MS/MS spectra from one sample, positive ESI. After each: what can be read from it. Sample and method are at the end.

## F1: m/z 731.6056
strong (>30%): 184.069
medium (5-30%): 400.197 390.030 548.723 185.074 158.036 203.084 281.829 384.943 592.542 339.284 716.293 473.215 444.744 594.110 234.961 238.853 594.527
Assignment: Tentative composition C41H84N2O6P+. It comes off at 7.9 min.

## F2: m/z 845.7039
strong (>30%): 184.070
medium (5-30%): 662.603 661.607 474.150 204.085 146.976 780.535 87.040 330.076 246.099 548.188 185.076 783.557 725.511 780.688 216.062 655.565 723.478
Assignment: Tentative composition C48H98N2O7P+. This scan alone may not settle the call. It comes off at 8.3 min.

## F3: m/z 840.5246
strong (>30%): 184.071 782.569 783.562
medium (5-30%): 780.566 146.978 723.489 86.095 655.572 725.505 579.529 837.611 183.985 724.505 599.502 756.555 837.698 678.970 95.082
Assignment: Not annotated. It comes off at 9.1 min.

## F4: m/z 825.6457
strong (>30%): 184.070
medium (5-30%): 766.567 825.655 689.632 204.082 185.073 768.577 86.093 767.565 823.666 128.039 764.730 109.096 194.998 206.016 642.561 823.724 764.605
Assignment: Tentative composition C47H90N2O7P+. It comes off at 8.7 min.

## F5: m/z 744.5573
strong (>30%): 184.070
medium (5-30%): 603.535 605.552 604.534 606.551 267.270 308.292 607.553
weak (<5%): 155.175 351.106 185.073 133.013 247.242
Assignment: Tentative composition C41H79NO8P+. It comes off at 8.5 min.

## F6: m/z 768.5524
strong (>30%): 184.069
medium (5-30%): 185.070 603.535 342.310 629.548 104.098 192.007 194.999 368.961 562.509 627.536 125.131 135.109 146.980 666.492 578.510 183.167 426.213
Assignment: Tentative composition C43H79NO8P+. It comes off at 8.6 min.

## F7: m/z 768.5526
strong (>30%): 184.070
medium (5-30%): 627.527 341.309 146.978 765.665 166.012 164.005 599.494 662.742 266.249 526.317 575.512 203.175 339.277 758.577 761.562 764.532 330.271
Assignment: Ion formula C43H79NO8P+; adduct and structure open. It comes off at 8.9 min.

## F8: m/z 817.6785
strong (>30%): 184.071
medium (5-30%): 186.073 185.073 123.120 817.679 [C46H94N2O7P+ precursor] 137.058 614.630 596.055 220.934 743.294 386.931 87.060 192.004 [C5H7NO5P+] 544.907 647.492 63.035 775.027 602.581 [C40H76NO2+]
Assignment: Likely the lipid PC O-38:2 (C46H90NO7P, [M+NH4]+). Confidence 0.74. It comes off at 7.6 min.

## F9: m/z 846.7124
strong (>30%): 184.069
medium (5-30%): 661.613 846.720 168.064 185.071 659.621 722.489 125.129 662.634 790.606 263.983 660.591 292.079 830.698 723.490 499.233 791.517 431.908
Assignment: Tentative composition C48H98N2O7P+. The selected precursor is its M+1 isotope peak. It comes off at 8.6 min.

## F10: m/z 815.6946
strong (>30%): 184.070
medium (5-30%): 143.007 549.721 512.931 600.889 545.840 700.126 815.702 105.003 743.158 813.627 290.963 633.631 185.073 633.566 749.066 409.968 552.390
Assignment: Tentative composition C47H96N2O6P+. It comes off at 7.0 min.

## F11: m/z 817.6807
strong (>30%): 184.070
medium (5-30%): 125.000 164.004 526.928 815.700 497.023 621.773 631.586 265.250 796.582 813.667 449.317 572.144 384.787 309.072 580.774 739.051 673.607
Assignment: Tentative composition C46H94N2O7P+. It comes off at 6.7 min.

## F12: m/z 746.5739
strong (>30%): 184.071 605.544 604.537 [C35H75NO4P+]
medium (5-30%): 603.531 [C39H71O4+] 186.070 188.994 [C6H6O5P+] 205.044 133.077 430.930 109.098 356.081 477.228 148.077 [C9H10NO+] 517.054 263.234 [C18H31O+] 266.911 606.554 [C35H77NO4P+] 223.132 [C13H19O3+]
Assignment: A weak lead: PE 36:1, C41H80NO8P, [M+H]+. Confidence 0.57. It comes off at 7.7 min.

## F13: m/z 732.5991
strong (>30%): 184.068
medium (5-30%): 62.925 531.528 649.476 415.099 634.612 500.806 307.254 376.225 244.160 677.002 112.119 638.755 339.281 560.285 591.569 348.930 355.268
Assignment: Tentative composition C40H83N3O6P+. It comes off at 7.9 min.

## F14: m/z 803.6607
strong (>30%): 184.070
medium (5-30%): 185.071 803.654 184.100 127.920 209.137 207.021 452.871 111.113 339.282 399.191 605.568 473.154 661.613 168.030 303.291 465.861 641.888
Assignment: Tentative composition C45H92N2O7P+. This scan alone may not settle the call. It comes off at 7.2 min.

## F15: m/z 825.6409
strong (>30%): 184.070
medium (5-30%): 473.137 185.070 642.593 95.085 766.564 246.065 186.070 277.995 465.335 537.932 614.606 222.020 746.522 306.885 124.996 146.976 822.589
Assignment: Tentative composition C47H90N2O7P+. This scan alone may not settle the call. It comes off at 8.1 min.

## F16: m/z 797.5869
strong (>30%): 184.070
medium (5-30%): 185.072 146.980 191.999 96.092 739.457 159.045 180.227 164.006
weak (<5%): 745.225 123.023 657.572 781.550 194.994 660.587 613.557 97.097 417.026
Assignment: Tentative composition C45H83NO8P+. The selected precursor is its M+1 isotope peak. It comes off at 8.9 min.

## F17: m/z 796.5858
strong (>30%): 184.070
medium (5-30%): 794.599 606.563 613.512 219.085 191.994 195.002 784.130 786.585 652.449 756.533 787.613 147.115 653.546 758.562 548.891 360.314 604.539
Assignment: Tentative composition C45H83NO8P+. It comes off at 9.0 min.

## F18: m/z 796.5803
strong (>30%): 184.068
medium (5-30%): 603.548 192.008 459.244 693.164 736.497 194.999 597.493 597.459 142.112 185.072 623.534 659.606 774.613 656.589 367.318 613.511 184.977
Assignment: Tentative composition C45H83NO8P+. This scan alone may not settle the call. It comes off at 8.4 min.

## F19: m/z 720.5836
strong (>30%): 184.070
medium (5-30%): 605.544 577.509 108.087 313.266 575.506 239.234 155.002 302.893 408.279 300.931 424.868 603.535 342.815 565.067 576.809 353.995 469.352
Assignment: Tentative composition C40H83NO7P+. This scan alone may not settle the call. It comes off at 7.9 min.

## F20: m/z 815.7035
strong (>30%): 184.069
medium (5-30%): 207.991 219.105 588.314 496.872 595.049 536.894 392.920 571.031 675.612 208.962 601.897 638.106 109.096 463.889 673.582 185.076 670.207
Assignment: Tentative composition C47H96N2O6P+. It comes off at 6.9 min.

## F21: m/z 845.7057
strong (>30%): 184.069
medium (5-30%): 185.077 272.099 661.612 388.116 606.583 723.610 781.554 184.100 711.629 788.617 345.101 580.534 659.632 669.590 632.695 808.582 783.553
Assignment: Tentative composition C48H98N2O7P+. This scan alone may not settle the call. It comes off at 8.6 min.

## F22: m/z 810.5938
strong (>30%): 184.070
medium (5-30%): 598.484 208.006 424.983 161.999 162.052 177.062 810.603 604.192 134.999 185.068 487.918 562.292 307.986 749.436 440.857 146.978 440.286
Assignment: Tentative composition C46H85NO8P+. This scan alone may not settle the call. It comes off at 7.1 min.

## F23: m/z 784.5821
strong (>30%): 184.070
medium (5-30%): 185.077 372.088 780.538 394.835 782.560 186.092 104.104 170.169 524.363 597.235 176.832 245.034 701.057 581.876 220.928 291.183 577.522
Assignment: Ion formula C44H83NO8P+; adduct and structure open. It comes off at 7.1 min.

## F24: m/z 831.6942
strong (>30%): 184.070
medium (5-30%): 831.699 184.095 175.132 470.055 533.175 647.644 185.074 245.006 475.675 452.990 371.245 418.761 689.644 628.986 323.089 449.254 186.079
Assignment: Tentative composition C47H96N2O7P+. It comes off at 6.7 min.

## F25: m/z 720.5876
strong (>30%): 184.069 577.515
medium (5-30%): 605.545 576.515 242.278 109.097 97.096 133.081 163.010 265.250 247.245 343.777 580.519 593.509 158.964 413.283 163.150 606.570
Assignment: Tentative composition C40H83NO7P+. This scan alone may not settle the call. It comes off at 8.3 min.

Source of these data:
Acquired on: maXis
Study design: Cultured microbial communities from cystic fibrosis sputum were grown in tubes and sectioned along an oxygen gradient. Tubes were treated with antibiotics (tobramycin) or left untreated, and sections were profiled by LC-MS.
Run type: blank
Data set: 3D WinCF Tubes
Keywords: cystic fibrosis
Repository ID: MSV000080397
